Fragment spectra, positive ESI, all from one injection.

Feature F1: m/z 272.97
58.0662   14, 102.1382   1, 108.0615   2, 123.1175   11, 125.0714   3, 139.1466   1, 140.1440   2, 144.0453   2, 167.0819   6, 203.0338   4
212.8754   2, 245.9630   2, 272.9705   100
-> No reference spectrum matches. Formula: undetermined. RT = 3.4 min

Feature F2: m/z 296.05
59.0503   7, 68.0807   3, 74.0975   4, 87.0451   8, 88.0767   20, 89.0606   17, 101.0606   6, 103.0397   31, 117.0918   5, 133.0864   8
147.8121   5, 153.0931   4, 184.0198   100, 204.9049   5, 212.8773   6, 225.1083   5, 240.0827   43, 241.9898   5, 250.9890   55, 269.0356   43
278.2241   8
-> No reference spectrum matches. Formula: undetermined. Low-mass fragments fit 103.0397 C4H7O3+, 89.0606 C4H9O2+. Often a marker: 89.0606 (polyethylene glycol unit); isomers are possible. RT = 3.5 min

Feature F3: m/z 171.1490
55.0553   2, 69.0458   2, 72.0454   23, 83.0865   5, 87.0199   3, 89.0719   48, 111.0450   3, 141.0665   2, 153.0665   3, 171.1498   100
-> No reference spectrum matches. Formula: undetermined. Low-mass fragments fit 89.0719 C3H9N2O+, 83.0865 C6H11+. RT = 3.5 min

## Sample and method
Species: Avena barbata
Mass spectrometer: Q Exactive
Preparation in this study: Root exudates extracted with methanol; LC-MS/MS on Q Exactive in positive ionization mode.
This injection: method: positive mode, MS/MS, Q Exactive; material: root exudate; extract: methanol; setting: hydroponic culture; time: 12 weeks
Study: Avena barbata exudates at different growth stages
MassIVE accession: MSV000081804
